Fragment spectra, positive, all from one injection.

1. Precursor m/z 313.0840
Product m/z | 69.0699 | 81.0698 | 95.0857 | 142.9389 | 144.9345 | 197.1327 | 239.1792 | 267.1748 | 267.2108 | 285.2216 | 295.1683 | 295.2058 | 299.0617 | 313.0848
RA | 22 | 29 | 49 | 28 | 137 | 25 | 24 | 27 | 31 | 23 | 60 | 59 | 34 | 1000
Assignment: By mass alone: 95.0857 C7H11+, 81.0698 C6H9+, 69.0699 C5H9+. RT = 19.7 min

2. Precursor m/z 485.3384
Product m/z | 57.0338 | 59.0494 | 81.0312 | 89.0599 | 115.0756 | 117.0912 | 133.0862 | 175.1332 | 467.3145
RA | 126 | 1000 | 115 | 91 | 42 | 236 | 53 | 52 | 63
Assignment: By mass alone: 133.0862 C6H13O3+, 117.0912 C6H13O2+, 89.0599 C4H9O2+, 59.0494 C3H7O+, 57.0338 C3H5O+. Candidate ion formulas, none certain: C29H45N2O4+, score 0.10. RT = 19.9 min

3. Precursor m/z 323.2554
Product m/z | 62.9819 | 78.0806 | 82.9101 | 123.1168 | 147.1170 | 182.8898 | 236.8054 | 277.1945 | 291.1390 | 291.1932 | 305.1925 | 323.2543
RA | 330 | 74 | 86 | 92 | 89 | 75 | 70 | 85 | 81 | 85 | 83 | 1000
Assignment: By mass alone: 123.1168 C9H15+. RT = 20.3 min

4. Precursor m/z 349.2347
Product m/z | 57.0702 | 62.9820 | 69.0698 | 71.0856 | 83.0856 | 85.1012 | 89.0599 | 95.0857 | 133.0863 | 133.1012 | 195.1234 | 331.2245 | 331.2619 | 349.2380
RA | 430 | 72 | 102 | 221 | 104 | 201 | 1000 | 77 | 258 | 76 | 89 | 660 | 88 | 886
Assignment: Mass differences fit H2O to 331.2245. Main product ions: 331.2245 C19H32NaO3+, 85.1012 C6H13+, 71.0856 C5H11+, 57.0702 C4H9+. Likely formula C19H34O4 ([M+Na]+, ion C19H34NaO4+). RT = 20.3 min

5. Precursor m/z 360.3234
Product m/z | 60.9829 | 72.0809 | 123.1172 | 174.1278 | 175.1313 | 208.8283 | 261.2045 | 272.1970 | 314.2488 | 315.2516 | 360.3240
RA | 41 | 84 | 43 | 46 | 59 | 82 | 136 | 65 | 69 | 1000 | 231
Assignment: The ion is C22H43NNaO+. This ion alone may not settle the call. RT = 20.4 min

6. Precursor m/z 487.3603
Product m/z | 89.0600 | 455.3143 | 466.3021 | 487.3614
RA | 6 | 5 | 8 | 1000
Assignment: The ion is C25H52NaO7+. This ion alone may not settle the call. RT = 20.6 min

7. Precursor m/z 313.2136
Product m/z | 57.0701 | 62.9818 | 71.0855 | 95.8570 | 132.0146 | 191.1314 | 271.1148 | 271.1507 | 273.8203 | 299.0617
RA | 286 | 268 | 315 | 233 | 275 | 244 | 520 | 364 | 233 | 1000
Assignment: By mass alone: 71.0855 C5H11+, 57.0701 C4H9+. RT = 20.9 min

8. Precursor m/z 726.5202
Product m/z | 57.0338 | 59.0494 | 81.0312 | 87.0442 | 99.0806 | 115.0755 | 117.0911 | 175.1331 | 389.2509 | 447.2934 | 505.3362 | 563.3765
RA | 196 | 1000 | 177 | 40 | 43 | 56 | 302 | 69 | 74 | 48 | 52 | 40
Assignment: By mass alone: 117.0911 C6H13O2+, 115.0755 C6H11O2+, 59.0494 C3H7O+, 57.0338 C3H5O+. RT = 21.2 min

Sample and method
Acquired on: Q Exactive HF
This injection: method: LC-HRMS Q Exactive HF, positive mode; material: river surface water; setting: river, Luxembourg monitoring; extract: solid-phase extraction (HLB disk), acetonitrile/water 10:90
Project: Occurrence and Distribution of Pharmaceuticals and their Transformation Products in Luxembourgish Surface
